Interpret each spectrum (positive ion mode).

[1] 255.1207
79.054|0.06 <C6H7+ loss of C5H13NaO5>;93.070|0.13 <C7H9+ loss of C4H11NaO5>;95.086|0.11 <C7H11+ loss of C4H9NaO5>;97.065|0.07 <C6H9O+ loss of C5H11NaO4>;99.044|0.06 <C5H7O2+ loss of C6H13NaO3>;107.085|0.09 <C8H11+ loss of C3H9NaO5>;111.081|0.07 <C7H11O+ loss of C4H9NaO4>;121.101|0.09 <C9H13+ loss of C2H7NaO5>;125.060|0.06 <C7H9O2+ loss of C4H11NaO3>;133.101|0.07 <C10H13+ loss of CH7NaO5>;153.092|0.06 <C9H13O2+ loss of C2H7NaO3>;209.117|0.06;237.148|0.09;255.120|1.00 <C11H20NaO5+ precursor>
Assignment: Tentative composition C11H20NaO5+. Another ion of the same compound would help confirm this. tR 3.2 min.

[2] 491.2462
181.050|0.60 <C9H9O4+>;217.050|0.02 <C12H9O4+>;232.073|0.02;247.097|0.08 <C14H15O4+>;275.092|0.15;293.102|0.05;491.247|1.00 <C21H40NaO11+ precursor>
Assignment: Likely formula C21H40O11 ([M+Na]+, ion C21H40NaO11+). Another ion of the same compound would help confirm this. tR 3.3 min.

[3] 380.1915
83.049|0.05 <C5H7O+>;111.044|0.24 <C6H7O2+>;129.055|0.09 <C6H9O3+ (*C(=O)CCCCC(=O)O)>;155.070|0.23 <C8H11O3+>;173.081|1.00 <C8H13O4+ (*CCOC(=O)CCCCC(=O)O)>;217.107|0.52 <C10H17O5+ (*CCOCCOC(=O)CCCCC(=O)O)>;345.153|0.12 <C16H25O8+ loss of H2O + NH3>
Assignment: [M+NH4]+ of C16H26O9, probably O=C(O)CCCCC(=O)OCCOCCOC(=O)CCCCC(=O)O. Class: Carboxylic acids and derivatives. tR 3.3 min.
Possible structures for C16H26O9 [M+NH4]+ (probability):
O=C(O)CCCCC(=O)OCCOCCOC(=O)CCCCC(=O)O, p=0.79
other, p=0.21

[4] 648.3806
83.050|0.10 <C5H7O+>;87.044|0.10 <C4H7O2+>;89.060|0.67 <C4H9O2+>;111.044|0.31 <C6H7O2+>;127.075|0.06 <C7H11O2+>;129.054|0.10 <C6H9O3+>;133.086|0.38 <C6H13O3+>;137.060|0.09 <C8H9O2+>;155.070|1.00 <C8H11O3+>;173.081|0.99 <C8H13O4+>;177.112|0.06 <C8H17O4+>;181.049|0.87 <C9H9O4+>;217.105|0.22;235.133|0.08 <C14H19O3+>;261.132|0.24 <C12H21O6+>;305.159|0.08 <C14H25O7+>;349.187|0.07 <C16H29O8+>;613.343|0.07 <C28H53O14+ loss of H2O + NH3>
Assignment: [M+NH4]+ of C28H54O15; a weak lead is O=C(O)CCCCC(=O)OCCOCCOCCOCCOCCOCCOCCOCCOCCOCCOCCO or something close to it. tR 3.3 min.
Possible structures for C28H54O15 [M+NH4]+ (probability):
O=C(O)CCCCC(=O)OCCOCCOCCOCCOCCOCCOCCOCCOCCOCCOCCO, p=0.43
other, p=0.57

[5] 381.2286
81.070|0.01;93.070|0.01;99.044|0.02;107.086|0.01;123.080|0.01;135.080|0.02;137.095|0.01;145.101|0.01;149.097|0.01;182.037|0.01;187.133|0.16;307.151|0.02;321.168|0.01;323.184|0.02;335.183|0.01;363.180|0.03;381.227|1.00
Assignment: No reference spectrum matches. No confident formula. Low-mass fragments fit 135.080 C9H11O+, 123.080 C8H11O+, 107.086 C8H11+, 99.044 C5H7O2+, 93.070 C7H9+, 81.070 C6H9+. tR 3.4 min.

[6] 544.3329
83.086|0.09 <C6H11+>;89.060|0.12 <C4H9O2+>;99.044|0.04 <C5H7O2+>;111.080|0.05 <C7H11O+>;133.086|0.05 <C6H13O3+>;183.102|0.08 <C10H15O3+>;201.112|1.00 <C10H17O4+>;245.138|0.15 <C12H21O5+>;289.164|0.09 <C14H25O6+>;509.295|0.05 <C24H45O11+ loss of H2O + NH3>
Assignment: Tentatively O=C(CCCCCCC(=O)OCCOCCOCCOCCO)OCCOCCOCCOCCO (C24H46O12, [M+NH4]+). Class: Fatty Acyls. tR 3.6 min.
Possible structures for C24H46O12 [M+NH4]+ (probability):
O=C(CCCCCCC(=O)OCCOCCOCCOCCO)OCCOCCOCCOCCO, p=0.62
other, p=0.38

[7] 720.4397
83.086|0.11 <C6H11+>;87.044|0.05 <C4H7O2+>;89.060|0.26 <C4H9O2+>;133.086|0.13 <C6H13O3+>;175.095|0.05;181.050|0.31 <C9H9O4+>;182.053|0.08;183.102|0.11 <C10H15O3+>;194.210|0.05;199.871|0.04;201.112|1.00 <C10H17O4+>;244.057|0.04;245.138|0.15 <C12H21O5+>;289.164|0.13 <C14H25O6+>;315.226|0.05;604.361|0.05
Assignment: Likely formula C32H62O16 ([M+NH4]+, ion C32H66NO16+). tR 3.8 min.
Possible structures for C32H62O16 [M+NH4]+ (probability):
O=C(CCCCCCC(=O)OCCOCCOCCOCCOCCOCCO)OCCOCCOCCOCCOCCOCCO (in silico), p=0.08
O=C(O)CCCCCCC(=O)OCCOCCOCCOCCOCCOCCOCCOCCOCCOCCOCCOCCO (in silico), p=0.08
other, p=0.84

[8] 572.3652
89.060|0.12 <C4H9O2+>;121.101|0.06 <C9H13+>;133.086|0.05 <C6H13O3+>;139.111|0.06 <C9H15O+>;229.143|1.00 <C12H21O4+>;273.169|0.13 <C14H25O5+>;317.196|0.08;537.325|0.06
Assignment: Tentatively O=C(CCCCCCCCC(=O)OCCOCCOCCOCCO)OCCOCCOCCOCCO (C26H50O12, [M+NH4]+). tR 4.1 min.
Possible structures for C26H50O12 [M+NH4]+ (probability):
O=C(CCCCCCCCC(=O)OCCOCCOCCOCCO)OCCOCCOCCOCCO, p=0.67
other, p=0.33

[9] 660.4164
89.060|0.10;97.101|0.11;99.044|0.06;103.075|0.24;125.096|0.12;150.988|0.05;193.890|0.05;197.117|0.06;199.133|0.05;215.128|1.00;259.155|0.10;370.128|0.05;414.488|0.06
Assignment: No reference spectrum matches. Tentative formulas, best first: C30H62NO14+, score 0.69. If right, neutral C30H58O14, [M+NH4]+. If C30H62NO14+: peaks explained: 259.155 C13H23O5+, 215.128 C11H19O4+, 199.133 C11H19O3+, 197.117 C11H17O3+, 150.988 C3H3O7+, 125.096 C8H13O+, 103.075 C5H11O2+, 99.044 C5H7O2+, 97.101 C7H13+, 89.060 C4H9O2+. tR 4.2 min.

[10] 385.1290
81.070|0.04 <C6H9+>;83.086|0.08 <C6H11+>;95.086|0.26 <C7H11+>;97.101|0.10 <C7H13+>;109.101|0.05 <C8H13+>;125.096|0.11 <C8H13O+>;202.962|0.47 <C4H4NaO6S+ loss of C12H22O>;220.973|1.00 <C4H6NaO7S+ loss of C12H20>;303.051|0.12 <C10H16NaO7S+ loss of C6H10>
Assignment: Likely Dicyclohexyl sulfosuccinate, O=C(CC(C(=O)OC1CCCCC1)S(=O)(=O)O)OC1CCCCC1 or a close isomer (C16H26O7S, [M+Na]+). tR 4.3 min.
Possible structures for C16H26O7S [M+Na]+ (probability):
Dicyclohexyl sulfosuccinate, O=C(CC(C(=O)OC1CCCCC1)S(=O)(=O)O)OC1CCCCC1, p=0.47
other, p=0.53

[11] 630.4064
89.060|0.21 <C4H9O2+>;99.044|0.05 <C5H7O2+>;107.086|0.05 <C8H11+>;111.116|0.04 <C8H15+>;133.086|0.08 <C6H13O3+>;199.133|0.10 <C11H19O3+>;243.159|1.00 <C13H23O4+>;287.186|0.16 <C15H27O5+>;331.213|0.07;375.237|0.05;384.373|0.04
Assignment: Likely formula C29H56O13 ([M+NH4]+, ion C29H60NO13+). tR 4.4 min.
Possible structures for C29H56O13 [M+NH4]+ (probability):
O=C(O)CCCCCCCCCC(=O)OCCOCCOCCOCCOCCOCCOCCOCCOCCO (in silico), p=0.09
O=C(CCCCCCCCCC(=O)OCCOCCOCCOCCOCCO)OCCOCCOCCOCCO (in silico), p=0.03
other, p=0.88

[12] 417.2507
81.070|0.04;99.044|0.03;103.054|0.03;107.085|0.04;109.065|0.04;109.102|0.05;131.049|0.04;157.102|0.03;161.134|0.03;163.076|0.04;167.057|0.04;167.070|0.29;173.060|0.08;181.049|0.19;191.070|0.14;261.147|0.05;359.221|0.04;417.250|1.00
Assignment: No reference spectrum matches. No confident formula. Low-mass fragments fit 167.057 C6H7N4O2+, 157.102 C12H13+, 109.065 C7H9O+, 107.085 C8H11+, 103.054 C8H7+, 99.044 C5H7O2+, 81.070 C6H9+. tR 4.5 min.

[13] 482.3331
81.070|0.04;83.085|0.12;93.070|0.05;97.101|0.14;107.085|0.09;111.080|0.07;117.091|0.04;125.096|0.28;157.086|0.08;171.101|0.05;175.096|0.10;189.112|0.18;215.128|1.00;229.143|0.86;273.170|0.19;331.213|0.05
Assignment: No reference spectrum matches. No confident formula. Low-mass fragments fit 171.101 C9H15O3+, 157.086 C8H13O3+, 125.096 C8H13O+, 111.080 C7H11O+, 107.085 C8H11+, 97.101 C7H13+, 93.070 C7H9+, 83.085 C6H11+. tR 4.6 min.

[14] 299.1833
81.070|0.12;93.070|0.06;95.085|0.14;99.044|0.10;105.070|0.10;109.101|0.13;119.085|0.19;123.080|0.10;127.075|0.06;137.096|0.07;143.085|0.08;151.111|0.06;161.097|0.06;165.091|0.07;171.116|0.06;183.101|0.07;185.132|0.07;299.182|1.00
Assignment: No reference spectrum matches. No confident formula. Low-mass fragments fit 171.116 C13H15+, 143.085 C11H11+, 137.096 C9H13O+, 127.075 C7H11O2+, 123.080 C8H11O+, 119.085 C9H11+, 109.101 C8H13+, 105.070 C8H9+, 99.044 C5H7O2+, 95.085 C7H11+, 93.070 C7H9+, 81.070 C6H9+. tR 4.8 min.

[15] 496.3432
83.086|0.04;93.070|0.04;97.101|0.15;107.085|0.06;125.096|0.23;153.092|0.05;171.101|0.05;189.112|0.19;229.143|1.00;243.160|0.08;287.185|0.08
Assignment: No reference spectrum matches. Tentative formulas, best first: C31H46NO4+, score 0.40. Low-mass fragments fit 171.101 C9H15O3+, 125.096 C8H13O+, 107.085 C8H11+, 97.101 C7H13+. tR 4.8 min.

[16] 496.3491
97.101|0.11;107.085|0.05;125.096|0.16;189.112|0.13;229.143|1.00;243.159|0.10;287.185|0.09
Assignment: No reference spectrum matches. Tentative formulas, best first: C24H50NO9+, score 0.11. Low-mass fragments fit 125.096 C8H13O+, 97.101 C7H13+. tR 4.8 min.

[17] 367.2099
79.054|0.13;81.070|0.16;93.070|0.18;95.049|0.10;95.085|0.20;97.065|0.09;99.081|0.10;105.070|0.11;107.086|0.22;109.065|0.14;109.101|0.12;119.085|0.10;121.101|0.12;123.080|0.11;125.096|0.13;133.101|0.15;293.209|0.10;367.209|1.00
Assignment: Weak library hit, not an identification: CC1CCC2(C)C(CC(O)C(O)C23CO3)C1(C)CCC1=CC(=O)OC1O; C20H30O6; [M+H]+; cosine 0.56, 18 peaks. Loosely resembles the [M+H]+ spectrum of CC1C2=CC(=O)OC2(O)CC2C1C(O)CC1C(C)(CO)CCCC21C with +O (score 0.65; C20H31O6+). No confident formula. Precursor loses C2H2O3 to 293.209. Low-mass fragments fit 133.101 C10H13+, 125.096 C8H13O+, 123.080 C8H11O+, 121.101 C9H13+, 119.085 C9H11+, 109.101 C8H13+, 109.065 C7H9O+, 107.086 C8H11+, 105.070 C8H9+, 99.081 C6H11O+, 97.065 C6H9O+, 95.085 C7H11+, 95.049 C6H7O+, 93.070 C7H9+, 81.070 C6H9+, 79.054 C6H7+. tR 5.0 min.

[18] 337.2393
81.070|0.14 <C6H9+>;93.070|0.09 <C7H9+>;95.086|0.14 <C7H11+>;105.033|0.13 <C7H5O+>;107.086|0.15 <C8H11+>;109.065|0.08 <C7H9O+>;109.101|0.10 <C8H13+>;119.085|0.09 <C9H11+>;121.101|0.10 <C9H13+>;123.081|0.12 <C8H11O+>;147.117|0.08 <C11H15+ loss of C9H18O4>;149.096|0.08 <C10H13O+ loss of C10H20O3>;151.112|0.10 <C10H15O+ loss of C10H18O3>;161.060|0.12 <C10H9O2+ loss of C10H24O2>;163.112|0.10 <C11H15O+ loss of C9H18O3>;209.116|0.16 <C12H17O3+ loss of C8H16O>;319.226|0.08 <C20H31O3+ loss of H2O>;337.238|1.00 <C20H33O4+ precursor>
Assignment: Tentative composition C20H33O4+. tR 5.1 min.

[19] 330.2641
93.071|0.05;109.101|0.06 <C8H13+>;129.066|0.07;136.051|0.05;136.869|0.05;212.237|1.00 <C14H30N+ loss of C4H6O4>;227.219|0.10;258.243|0.20 <C15H32NO2+ loss of C3H4O2>
Assignment: Likely formula C18H35NO4 ([M+H]+, ion C18H36NO4+). tR 5.1 min.

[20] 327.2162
81.070|0.17 <C6H9+>;83.049|0.25 <C5H7O+>;83.086|0.11 <C6H11+>;93.070|0.13 <C7H9+>;95.086|0.20 <C7H11+>;97.065|0.07 <C6H9O+>;97.101|0.12 <C7H13+>;101.060|0.76 <C5H9O2+>;105.070|0.09 <C8H9+>;107.086|0.24 <C8H11+>;109.101|0.08 <C8H13+>;111.044|1.00 <C6H7O2+>;121.101|0.16 <C9H13+>;129.055|0.36 <C6H9O3+ loss of C12H22O2>;145.101|0.08 <C11H13+ loss of C7H18O5>;147.065|0.11 <C6H11O4+ loss of C12H20O>;163.148|0.29 <C12H19+ loss of C6H12O5>;181.159|0.12 <C12H21O+ loss of C6H10O4>
Assignment: Tentative composition C18H31O5+. tR 5.1 min.

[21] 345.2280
81.070|0.95 <C6H9+>;93.070|0.84 <C7H9+>;95.086|0.99 <C7H11+>;101.060|0.83 <C5H9O2+>;105.070|0.70 <C8H9+>;107.086|0.72 <C8H11+>;109.101|0.75 <C8H13+>;111.044|0.80 <C6H7O2+>;119.086|0.71 <C9H11+>;121.101|1.00 <C9H13+>;133.101|0.87 <C10H13+>;135.117|0.63 <C10H15+>;145.101|0.64 <C11H13+>;147.117|0.71 <C11H15+ loss of C7H18O6>;149.133|0.55 <C11H17+ loss of C7H16O6>;161.133|0.86 <C12H17+ loss of C6H16O6>;173.133|0.55 <C13H17+ loss of C5H16O6>;217.194|0.66 <C16H25+ loss of C2H8O6>
Assignment: Tentative composition C18H33O6+. Another ion of the same compound would help confirm this. tR 5.1 min.

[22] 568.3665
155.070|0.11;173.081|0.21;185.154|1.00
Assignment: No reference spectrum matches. Tentative formulas, best first: C31H54NO6S+, score 0.43. Low-mass fragments fit 173.081 C8H13O4+, 155.070 C8H11O3+. tR 5.7 min.

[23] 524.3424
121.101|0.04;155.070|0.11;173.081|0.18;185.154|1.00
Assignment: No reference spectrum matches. Tentative formulas, best first: C25H50NO10+, score 0.84. If right, neutral C25H46O10, [M+NH4]+. If C25H50NO10+: peaks explained: 185.154 C11H21O2+, 173.081 C8H13O4+, 155.070 C8H11O3+, 121.101 C9H13+. tR 5.7 min.

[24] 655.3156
83.049|0.62 <C5H7O+>;147.117|0.08 <C11H15+>;175.015|0.33 <C6H8O4P+>;181.026|0.81 <C5H10O5P+>;227.047|0.41 <C10H12O4P+>;231.078|0.08 <C10H16O4P+>;239.047|0.05 <C11H12O4P+>;257.057|0.15 <C11H14O5P+>;283.109|0.22 <C14H20O4P+>;313.120|1.00 <C15H22O5P+>;331.130|0.08 <C15H24O6P+>;369.183|0.49 <C19H30O5P+>;487.127|0.23 <C21H29O9P2+ loss of C12H24>;543.190|0.77 <C25H37O9P2+ loss of C8H16>;599.253|0.65 <C29H45O9P2+ loss of C4H8>;655.312|0.31 <C33H53O9P2+ precursor>
Assignment: Tentative composition C33H53O9P2+. tR 6.5 min.
Possible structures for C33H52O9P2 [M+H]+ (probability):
CC(C)(C)c1ccc(OP(=O)(O)OCC2(CO)COP(=O)(Oc3ccc(C(C)(C)C)cc3C(C)(C)C)OC2)c(C(C)(C)C)c1 (in silico), p=0.13
other, p=0.87

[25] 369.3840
114.055|0.08;131.081|0.08;170.154|0.04 <C10H20NO+ loss of C13H29N>;324.326|1.00 <C21H42NO+ loss of C2H7N>;369.384|0.37 <C23H49N2O+ precursor>
Assignment: Likely Stearamidopropyl dimethylamine, CCCCCCCCCCCCCCCCCC(=O)NCCCN(C)C or a close isomer (C23H48N2O, [M+H]+). Class: Fatty Acyls. tR 6.8 min.
Possible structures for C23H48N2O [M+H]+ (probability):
Stearamidopropyl dimethylamine, CCCCCCCCCCCCCCCCCC(=O)NCCCN(C)C, p=0.80
other, p=0.20

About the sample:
Organism listed for the study: Homo sapiens
Mass spectrometer: Q Exactive
Extract: ethanol
Material: surface swab
Setting: house
Project: Homechem LCMS data
